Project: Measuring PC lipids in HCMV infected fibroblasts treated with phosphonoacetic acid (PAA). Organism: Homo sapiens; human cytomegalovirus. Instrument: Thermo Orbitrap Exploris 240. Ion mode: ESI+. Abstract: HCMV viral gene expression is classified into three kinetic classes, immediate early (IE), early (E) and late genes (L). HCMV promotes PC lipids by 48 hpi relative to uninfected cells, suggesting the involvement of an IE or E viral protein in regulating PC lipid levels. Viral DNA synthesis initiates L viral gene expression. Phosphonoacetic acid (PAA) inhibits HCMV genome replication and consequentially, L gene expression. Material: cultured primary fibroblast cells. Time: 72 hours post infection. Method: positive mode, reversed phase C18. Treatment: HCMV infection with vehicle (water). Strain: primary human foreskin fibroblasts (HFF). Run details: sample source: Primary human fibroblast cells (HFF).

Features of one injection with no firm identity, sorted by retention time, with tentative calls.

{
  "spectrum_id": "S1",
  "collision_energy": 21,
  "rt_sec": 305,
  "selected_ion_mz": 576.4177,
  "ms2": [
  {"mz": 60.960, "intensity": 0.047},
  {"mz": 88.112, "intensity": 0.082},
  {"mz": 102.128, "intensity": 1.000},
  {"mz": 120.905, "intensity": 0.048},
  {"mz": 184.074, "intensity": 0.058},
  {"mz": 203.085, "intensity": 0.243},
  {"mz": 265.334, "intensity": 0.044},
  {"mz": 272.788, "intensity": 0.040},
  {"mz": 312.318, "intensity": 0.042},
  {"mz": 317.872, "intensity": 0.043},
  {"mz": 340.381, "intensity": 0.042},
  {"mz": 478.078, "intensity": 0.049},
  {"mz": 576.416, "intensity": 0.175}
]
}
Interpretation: No formula scored well. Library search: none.

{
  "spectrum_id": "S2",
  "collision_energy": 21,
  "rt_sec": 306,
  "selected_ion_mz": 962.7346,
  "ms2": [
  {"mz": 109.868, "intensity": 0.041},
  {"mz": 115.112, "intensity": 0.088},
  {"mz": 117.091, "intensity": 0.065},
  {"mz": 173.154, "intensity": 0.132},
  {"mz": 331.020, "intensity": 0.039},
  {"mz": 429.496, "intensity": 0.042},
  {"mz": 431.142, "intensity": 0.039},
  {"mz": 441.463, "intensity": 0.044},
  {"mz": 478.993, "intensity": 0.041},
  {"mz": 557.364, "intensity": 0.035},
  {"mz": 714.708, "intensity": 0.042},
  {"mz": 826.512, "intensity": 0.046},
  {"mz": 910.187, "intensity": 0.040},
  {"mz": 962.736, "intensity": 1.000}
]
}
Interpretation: No formula scored well. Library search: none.

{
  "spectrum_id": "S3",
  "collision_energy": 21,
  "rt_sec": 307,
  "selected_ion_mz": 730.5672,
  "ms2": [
  {"mz": 85.101, "intensity": 0.050, "annotation": "C6H13+"},
  {"mz": 87.044, "intensity": 0.026, "annotation": "C4H7O2+"},
  {"mz": 89.060, "intensity": 0.264, "annotation": "C4H9O2+"},
  {"mz": 97.101, "intensity": 0.020, "annotation": "C7H13+"},
  {"mz": 117.091, "intensity": 0.030, "annotation": "C6H13O2+"},
  {"mz": 133.086, "intensity": 0.232, "annotation": "C6H13O3+"},
  {"mz": 177.112, "intensity": 0.094, "annotation": "C8H17O4+"},
  {"mz": 184.073, "intensity": 0.020},
  {"mz": 299.295, "intensity": 0.039, "annotation": "C19H39O2+"},
  {"mz": 471.161, "intensity": 0.019},
  {"mz": 503.305, "intensity": 0.023, "annotation": "C22H47O12+"},
  {"mz": 526.289, "intensity": 0.037},
  {"mz": 713.540, "intensity": 0.093, "annotation": "C37H77O12+"},
  {"mz": 730.567, "intensity": 1.000, "annotation": "C37H80NO12+ (precursor)"}
]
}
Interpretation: Tentatively CCCCCCCCCCCCCCCOCCOCCOCCOCCOCCOCCOCCOCCOCCOCCOCCO or a related isomer (C37H76O12, [M+NH4]+). Likely class: Organooxygen compounds. (p = 0.52).
Possible structures for C37H76O12 [M+NH4]+ (probability): CCCCCCCCCCCCCCCOCCOCCOCCOCCOCCOCCOCCOCCOCCOCCOCCO, p=0.41 | something else, p=0.59

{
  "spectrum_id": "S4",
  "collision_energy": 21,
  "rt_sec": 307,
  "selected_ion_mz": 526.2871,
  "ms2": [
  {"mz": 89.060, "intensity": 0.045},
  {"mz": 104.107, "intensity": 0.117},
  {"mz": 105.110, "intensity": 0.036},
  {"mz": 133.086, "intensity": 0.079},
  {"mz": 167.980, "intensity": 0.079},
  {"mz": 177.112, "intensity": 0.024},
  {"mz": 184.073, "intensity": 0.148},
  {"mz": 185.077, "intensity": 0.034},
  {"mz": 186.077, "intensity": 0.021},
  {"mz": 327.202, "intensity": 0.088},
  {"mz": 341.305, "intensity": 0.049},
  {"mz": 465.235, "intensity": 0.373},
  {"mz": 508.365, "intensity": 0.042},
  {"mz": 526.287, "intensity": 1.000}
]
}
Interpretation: No formula scored well. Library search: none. The spectrum may be mixed.

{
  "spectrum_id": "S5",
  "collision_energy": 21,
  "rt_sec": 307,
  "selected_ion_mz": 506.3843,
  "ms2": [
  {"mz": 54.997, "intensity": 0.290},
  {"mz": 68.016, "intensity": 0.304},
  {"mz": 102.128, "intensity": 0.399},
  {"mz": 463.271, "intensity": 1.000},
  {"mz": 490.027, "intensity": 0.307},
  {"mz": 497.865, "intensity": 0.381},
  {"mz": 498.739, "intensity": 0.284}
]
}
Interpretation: Best ion formula, uncertain: C30H52NO5+. A better scan would help confirm this.

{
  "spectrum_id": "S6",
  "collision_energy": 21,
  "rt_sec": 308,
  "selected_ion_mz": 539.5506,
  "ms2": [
  {"mz": 75.996, "intensity": 0.226},
  {"mz": 89.060, "intensity": 0.436},
  {"mz": 125.150, "intensity": 0.214},
  {"mz": 133.086, "intensity": 0.375},
  {"mz": 210.820, "intensity": 0.192},
  {"mz": 212.165, "intensity": 0.171, "annotation": "C12H22NO2+"},
  {"mz": 236.932, "intensity": 0.180},
  {"mz": 256.263, "intensity": 1.000, "annotation": "C16H34NO+"},
  {"mz": 284.295, "intensity": 0.941, "annotation": "C18H38NO+"},
  {"mz": 368.054, "intensity": 0.187},
  {"mz": 523.418, "intensity": 0.282}
]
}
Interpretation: Best ion formula, uncertain: C34H71N2O2+. A better scan would help confirm this. (p = 0.79)

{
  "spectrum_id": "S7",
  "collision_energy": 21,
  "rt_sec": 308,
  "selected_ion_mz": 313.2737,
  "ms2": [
  {"mz": 57.034, "intensity": 0.326, "annotation": "C3H5O+"},
  {"mz": 57.070, "intensity": 1.000, "annotation": "C4H9+"},
  {"mz": 58.073, "intensity": 0.265},
  {"mz": 71.086, "intensity": 0.642, "annotation": "C5H11+"},
  {"mz": 72.089, "intensity": 0.268},
  {"mz": 81.070, "intensity": 0.265, "annotation": "C6H9+"},
  {"mz": 83.085, "intensity": 0.294, "annotation": "C6H11+"},
  {"mz": 85.101, "intensity": 0.597, "annotation": "C6H13+"},
  {"mz": 95.085, "intensity": 0.406, "annotation": "C7H11+"},
  {"mz": 96.089, "intensity": 0.242},
  {"mz": 110.104, "intensity": 0.217},
  {"mz": 240.240, "intensity": 0.353},
  {"mz": 258.251, "intensity": 0.528},
  {"mz": 313.273, "intensity": 0.203, "annotation": "C19H37O3+ (precursor)"}
]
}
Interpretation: Tentatively the lipid MG 16:0 (C19H38O4, [M+H-H2O]+). (p = 0.67)

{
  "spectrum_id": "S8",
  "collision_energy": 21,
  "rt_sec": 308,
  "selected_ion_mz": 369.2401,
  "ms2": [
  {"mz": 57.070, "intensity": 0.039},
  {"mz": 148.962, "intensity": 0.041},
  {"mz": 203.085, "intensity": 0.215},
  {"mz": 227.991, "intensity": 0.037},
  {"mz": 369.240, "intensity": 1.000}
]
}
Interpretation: Composition C19H38KO4+; not identified further. This ion alone may not settle the call.

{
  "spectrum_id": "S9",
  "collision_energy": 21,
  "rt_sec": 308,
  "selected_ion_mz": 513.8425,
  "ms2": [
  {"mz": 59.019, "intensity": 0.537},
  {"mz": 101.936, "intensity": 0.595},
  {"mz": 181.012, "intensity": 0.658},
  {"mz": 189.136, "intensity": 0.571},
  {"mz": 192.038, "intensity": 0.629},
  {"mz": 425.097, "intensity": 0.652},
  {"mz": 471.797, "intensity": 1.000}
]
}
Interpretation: Reads as inorganic or metal-containing ion. A better scan would help confirm this. (p = 0.78)

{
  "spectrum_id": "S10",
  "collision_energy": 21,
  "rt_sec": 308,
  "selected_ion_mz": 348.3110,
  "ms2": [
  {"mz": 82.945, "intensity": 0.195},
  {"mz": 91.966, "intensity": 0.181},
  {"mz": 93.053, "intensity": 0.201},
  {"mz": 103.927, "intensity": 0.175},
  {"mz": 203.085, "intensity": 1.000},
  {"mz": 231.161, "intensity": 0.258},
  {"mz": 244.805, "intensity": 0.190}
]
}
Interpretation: Composition C19H42NO4+; not identified further. This ion alone may not settle the call.

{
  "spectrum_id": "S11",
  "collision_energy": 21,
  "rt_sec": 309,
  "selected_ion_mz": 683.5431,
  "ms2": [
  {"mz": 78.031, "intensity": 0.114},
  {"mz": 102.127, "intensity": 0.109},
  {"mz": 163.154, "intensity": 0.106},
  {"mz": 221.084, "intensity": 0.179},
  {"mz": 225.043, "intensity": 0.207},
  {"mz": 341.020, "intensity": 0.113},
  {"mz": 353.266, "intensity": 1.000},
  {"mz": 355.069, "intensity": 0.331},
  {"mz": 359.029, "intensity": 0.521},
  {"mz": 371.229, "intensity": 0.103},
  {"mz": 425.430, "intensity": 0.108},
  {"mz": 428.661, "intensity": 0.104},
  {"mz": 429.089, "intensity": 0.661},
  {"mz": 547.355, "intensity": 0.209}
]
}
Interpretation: Reads as siloxane background ion. (p = 0.95)

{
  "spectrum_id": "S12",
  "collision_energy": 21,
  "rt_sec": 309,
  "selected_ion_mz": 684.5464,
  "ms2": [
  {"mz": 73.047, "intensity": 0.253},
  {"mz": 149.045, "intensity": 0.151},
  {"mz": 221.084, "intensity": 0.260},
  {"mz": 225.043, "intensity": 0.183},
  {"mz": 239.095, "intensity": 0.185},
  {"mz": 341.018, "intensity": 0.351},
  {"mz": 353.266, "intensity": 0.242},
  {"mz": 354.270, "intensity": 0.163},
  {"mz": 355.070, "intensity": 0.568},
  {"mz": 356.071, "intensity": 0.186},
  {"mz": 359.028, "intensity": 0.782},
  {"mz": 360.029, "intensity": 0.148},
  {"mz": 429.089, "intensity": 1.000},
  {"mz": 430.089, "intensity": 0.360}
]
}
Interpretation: Reads as siloxane background ion. (p = 0.95) The spectrum may be mixed.

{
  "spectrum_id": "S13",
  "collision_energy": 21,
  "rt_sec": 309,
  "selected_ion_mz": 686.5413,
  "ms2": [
  {"mz": 85.101, "intensity": 0.045, "annotation": "C6H13+"},
  {"mz": 87.044, "intensity": 0.020, "annotation": "C4H7O2+"},
  {"mz": 89.060, "intensity": 0.240, "annotation": "C4H9O2+"},
  {"mz": 117.091, "intensity": 0.027, "annotation": "C6H13O2+"},
  {"mz": 133.086, "intensity": 0.208, "annotation": "C6H13O3+"},
  {"mz": 177.112, "intensity": 0.088, "annotation": "C8H17O4+"},
  {"mz": 221.138, "intensity": 0.021, "annotation": "C10H21O5+"},
  {"mz": 299.295, "intensity": 0.032, "annotation": "C19H39O2+"},
  {"mz": 343.321, "intensity": 0.021, "annotation": "C21H43O3+"},
  {"mz": 361.024, "intensity": 0.023},
  {"mz": 431.086, "intensity": 0.026},
  {"mz": 459.280, "intensity": 0.020, "annotation": "C20H43O11+"},
  {"mz": 669.513, "intensity": 0.073, "annotation": "C35H73O11+"},
  {"mz": 686.541, "intensity": 1.000, "annotation": "C35H76NO11+ (precursor)"}
]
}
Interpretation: Tentatively CCCCCCCCCCCCCCCOCCOCCOCCOCCOCCOCCOCCOCCOCCOCCO or a related isomer (C35H72O11, [M+NH4]+). Likely class: Organooxygen compounds. (p = 0.60).
Possible structures for C35H72O11 [M+NH4]+ (probability): CCCCCCCCCCCCCCCOCCOCCOCCOCCOCCOCCOCCOCCOCCOCCO, p=0.60 | something else, p=0.40

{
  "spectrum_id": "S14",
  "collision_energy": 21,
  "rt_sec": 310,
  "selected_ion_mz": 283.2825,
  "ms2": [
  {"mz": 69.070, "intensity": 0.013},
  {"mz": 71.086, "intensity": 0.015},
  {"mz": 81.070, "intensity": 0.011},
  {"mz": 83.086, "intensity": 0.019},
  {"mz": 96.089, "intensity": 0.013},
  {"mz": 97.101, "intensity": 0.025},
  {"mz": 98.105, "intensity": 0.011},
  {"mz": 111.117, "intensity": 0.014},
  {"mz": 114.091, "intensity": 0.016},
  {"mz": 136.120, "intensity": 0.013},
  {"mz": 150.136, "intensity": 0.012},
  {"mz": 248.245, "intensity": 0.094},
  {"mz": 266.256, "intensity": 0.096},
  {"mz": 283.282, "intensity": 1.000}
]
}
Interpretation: Composition C18H36NO+; not identified further. What was isolated is the M+1 isotope of that ion.

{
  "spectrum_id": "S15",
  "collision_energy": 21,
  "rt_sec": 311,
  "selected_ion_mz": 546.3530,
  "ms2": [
  {"mz": 86.097, "intensity": 0.042, "annotation": "C5H12N+"},
  {"mz": 91.946, "intensity": 0.024},
  {"mz": 104.107, "intensity": 0.450, "annotation": "C5H14NO+"},
  {"mz": 121.137, "intensity": 0.025},
  {"mz": 146.982, "intensity": 0.027, "annotation": "C2H5NaO4P+"},
  {"mz": 203.086, "intensity": 0.123},
  {"mz": 487.279, "intensity": 0.582, "annotation": "C23H45NaO7P+"},
  {"mz": 546.353, "intensity": 1.000, "annotation": "C26H54NNaO7P+ (precursor)"}
]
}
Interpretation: Tentatively the lipid LPC 18:0 (C26H54NO7P, [M+Na]+). (p = 0.69)

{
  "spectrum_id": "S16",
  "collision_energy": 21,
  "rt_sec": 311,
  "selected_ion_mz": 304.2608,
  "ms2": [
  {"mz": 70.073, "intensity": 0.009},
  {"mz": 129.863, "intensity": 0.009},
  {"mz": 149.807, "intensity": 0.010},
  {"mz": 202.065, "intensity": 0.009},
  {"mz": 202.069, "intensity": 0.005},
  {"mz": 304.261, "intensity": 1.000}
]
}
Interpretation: Composition C18H35NNaO+; not identified further. This ion alone may not settle the call.

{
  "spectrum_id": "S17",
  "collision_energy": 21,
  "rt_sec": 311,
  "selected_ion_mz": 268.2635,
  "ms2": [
  {"mz": 128.107, "intensity": 0.024, "annotation": "C7H14NO+"},
  {"mz": 142.123, "intensity": 0.022, "annotation": "C8H16NO+"},
  {"mz": 219.210, "intensity": 0.028, "annotation": "C16H27+"},
  {"mz": 268.263, "intensity": 1.000, "annotation": "C17H34NO+ (precursor)"}
]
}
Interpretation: C17H34NO+; most likely C17H33NO as [M+H]+. No structure assigned. (p = 0.73)

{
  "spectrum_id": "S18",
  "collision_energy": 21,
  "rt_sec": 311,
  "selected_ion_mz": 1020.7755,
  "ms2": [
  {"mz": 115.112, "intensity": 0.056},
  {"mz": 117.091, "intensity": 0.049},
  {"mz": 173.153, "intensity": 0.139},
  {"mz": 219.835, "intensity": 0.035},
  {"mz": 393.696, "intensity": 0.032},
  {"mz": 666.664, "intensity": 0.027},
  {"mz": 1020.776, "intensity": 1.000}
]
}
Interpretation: No formula scored well. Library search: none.

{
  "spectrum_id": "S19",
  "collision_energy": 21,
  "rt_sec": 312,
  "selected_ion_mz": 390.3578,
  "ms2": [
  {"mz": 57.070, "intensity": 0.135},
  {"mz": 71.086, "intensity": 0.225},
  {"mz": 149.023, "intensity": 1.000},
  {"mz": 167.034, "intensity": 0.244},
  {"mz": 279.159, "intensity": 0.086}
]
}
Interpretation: Composition C22H48NO4+; not identified further.

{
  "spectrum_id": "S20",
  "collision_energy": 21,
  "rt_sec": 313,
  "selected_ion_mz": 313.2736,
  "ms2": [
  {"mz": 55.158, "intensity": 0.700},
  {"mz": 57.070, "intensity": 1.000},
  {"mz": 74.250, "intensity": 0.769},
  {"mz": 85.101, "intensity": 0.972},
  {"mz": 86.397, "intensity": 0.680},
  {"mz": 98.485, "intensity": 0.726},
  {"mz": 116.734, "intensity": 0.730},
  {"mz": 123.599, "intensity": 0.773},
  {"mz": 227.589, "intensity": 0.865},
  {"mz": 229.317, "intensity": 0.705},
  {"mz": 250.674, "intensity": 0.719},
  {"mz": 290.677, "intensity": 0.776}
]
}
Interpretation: Composition C19H37O3+; not identified further. A better scan would help confirm this. Some main peaks are unassigned, so the spectrum may be mixed.

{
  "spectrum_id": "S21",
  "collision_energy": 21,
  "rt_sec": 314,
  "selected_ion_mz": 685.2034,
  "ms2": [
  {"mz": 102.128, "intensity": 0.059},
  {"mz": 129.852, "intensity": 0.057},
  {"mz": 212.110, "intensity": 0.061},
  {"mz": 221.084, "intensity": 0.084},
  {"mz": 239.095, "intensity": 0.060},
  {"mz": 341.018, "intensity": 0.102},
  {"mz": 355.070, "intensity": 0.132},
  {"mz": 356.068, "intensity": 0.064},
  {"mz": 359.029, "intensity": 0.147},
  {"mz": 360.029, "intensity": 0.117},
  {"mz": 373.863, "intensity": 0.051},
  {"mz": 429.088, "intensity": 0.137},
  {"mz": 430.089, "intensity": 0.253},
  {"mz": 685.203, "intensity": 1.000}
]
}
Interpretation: Reads as siloxane background ion. (p = 0.95) The spectrum may be mixed.

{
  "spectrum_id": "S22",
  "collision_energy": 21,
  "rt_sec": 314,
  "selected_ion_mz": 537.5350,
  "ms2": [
  {"mz": 80.960, "intensity": 0.222},
  {"mz": 89.060, "intensity": 0.257},
  {"mz": 232.239, "intensity": 0.226},
  {"mz": 256.264, "intensity": 0.797, "annotation": "C16H34NO+"},
  {"mz": 282.279, "intensity": 1.000, "annotation": "C18H36NO+"},
  {"mz": 299.306, "intensity": 0.373, "annotation": "C18H39N2O+"},
  {"mz": 323.805, "intensity": 0.232},
  {"mz": 422.984, "intensity": 0.238},
  {"mz": 537.537, "intensity": 0.596, "annotation": "C34H69N2O2+ (precursor)"}
]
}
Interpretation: Best ion formula, uncertain: C34H69N2O2+. (p = 0.77).
Possible structures for C34H68N2O2 [M+H]+ (probability): N-[2-(hexadecanoylamino)ethyl]hexadecanamide, CCCCCCCCCCCCCCCC(=O)NCCNC(=O)CCCCCCCCCCCCCCC, p=0.46 | 18-(hexadecanoylamino)octadecanamide, CCCCCCCCCCCCCCCC(=O)NCCCCCCCCCCCCCCCCCC(N)=O, p=0.04 | something else, p=0.50

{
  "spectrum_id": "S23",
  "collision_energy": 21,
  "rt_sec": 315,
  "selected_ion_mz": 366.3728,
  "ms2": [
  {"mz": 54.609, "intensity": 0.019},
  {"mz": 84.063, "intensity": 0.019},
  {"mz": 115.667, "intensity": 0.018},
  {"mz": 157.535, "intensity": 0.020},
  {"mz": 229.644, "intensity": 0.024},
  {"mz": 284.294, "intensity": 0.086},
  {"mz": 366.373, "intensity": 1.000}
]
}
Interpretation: Best ion formula, uncertain: C24H48NO+. A better scan would help confirm this.

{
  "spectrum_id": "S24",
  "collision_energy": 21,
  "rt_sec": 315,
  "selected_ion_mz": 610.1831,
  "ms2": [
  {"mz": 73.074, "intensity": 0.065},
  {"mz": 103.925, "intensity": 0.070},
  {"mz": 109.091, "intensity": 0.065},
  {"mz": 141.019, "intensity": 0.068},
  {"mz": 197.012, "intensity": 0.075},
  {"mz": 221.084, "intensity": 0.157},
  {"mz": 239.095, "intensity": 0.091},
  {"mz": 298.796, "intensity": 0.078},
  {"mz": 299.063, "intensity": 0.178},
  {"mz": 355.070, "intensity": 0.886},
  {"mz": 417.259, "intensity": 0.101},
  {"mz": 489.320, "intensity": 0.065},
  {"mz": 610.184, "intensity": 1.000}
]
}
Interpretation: Reads as siloxane background ion. A better scan would help confirm this. (p = 0.93)

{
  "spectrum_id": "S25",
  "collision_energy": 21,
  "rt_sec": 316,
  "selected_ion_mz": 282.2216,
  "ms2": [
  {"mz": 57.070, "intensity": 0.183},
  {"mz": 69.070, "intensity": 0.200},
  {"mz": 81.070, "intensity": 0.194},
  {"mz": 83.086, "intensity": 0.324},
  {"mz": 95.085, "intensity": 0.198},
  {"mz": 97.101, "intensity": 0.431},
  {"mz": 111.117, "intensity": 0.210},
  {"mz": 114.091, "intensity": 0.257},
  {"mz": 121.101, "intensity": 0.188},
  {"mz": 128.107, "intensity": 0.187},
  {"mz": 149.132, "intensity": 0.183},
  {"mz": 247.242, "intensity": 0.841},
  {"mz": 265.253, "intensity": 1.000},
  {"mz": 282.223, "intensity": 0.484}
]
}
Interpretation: Best ion formula, uncertain: C20H28N+. The call may need more than this one scan. The spectrum may be mixed.

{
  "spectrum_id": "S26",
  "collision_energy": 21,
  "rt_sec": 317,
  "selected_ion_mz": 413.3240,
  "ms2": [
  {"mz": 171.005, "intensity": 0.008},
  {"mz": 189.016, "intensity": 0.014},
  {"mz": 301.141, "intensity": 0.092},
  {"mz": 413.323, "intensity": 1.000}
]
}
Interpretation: Best ion formula, uncertain: C22H46NaO5+. This ion alone may not settle the call. The spectrum may be mixed.

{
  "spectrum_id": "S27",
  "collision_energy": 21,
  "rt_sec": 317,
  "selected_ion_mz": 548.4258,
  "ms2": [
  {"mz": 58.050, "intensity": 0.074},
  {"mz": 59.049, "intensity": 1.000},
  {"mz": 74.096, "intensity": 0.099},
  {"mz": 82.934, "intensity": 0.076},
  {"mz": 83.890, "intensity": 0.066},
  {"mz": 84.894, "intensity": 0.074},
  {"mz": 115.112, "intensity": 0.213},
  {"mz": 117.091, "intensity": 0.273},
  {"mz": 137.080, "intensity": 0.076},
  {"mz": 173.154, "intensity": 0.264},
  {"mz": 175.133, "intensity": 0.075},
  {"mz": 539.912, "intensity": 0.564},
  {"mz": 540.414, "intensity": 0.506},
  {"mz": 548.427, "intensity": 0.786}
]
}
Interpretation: No formula scored well. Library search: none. The spectrum may be mixed.

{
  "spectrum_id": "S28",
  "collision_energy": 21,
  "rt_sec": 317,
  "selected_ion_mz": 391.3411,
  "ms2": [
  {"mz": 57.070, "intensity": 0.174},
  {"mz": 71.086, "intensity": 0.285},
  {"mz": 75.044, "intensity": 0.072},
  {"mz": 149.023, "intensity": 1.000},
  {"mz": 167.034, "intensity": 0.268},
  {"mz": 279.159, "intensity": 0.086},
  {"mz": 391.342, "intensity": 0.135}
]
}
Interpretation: Best ion formula, uncertain: C22H47O5+. The spectrum may be mixed.

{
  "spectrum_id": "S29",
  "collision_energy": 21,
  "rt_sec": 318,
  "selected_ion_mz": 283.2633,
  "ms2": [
  {"mz": 57.070, "intensity": 0.035, "annotation": "C4H9+"},
  {"mz": 69.070, "intensity": 0.041, "annotation": "C5H9+"},
  {"mz": 71.085, "intensity": 0.029, "annotation": "C5H11+"},
  {"mz": 81.070, "intensity": 0.043, "annotation": "C6H9+"},
  {"mz": 83.086, "intensity": 0.046, "annotation": "C6H11+"},
  {"mz": 95.086, "intensity": 0.041, "annotation": "C7H11+"},
  {"mz": 97.101, "intensity": 0.045, "annotation": "C7H13+"},
  {"mz": 98.104, "intensity": 0.031},
  {"mz": 111.117, "intensity": 0.038, "annotation": "C8H15+"},
  {"mz": 163.149, "intensity": 0.031},
  {"mz": 247.242, "intensity": 0.028, "annotation": "C18H31+"},
  {"mz": 248.245, "intensity": 0.110},
  {"mz": 266.256, "intensity": 0.105},
  {"mz": 283.263, "intensity": 1.000, "annotation": "C18H35O2+ (precursor)"}
]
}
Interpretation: C18H35O2+; most likely C18H34O2 as [M+H]+. No structure assigned. Likely class: Fatty Acyls. (p = 0.83) The spectrum may be mixed.
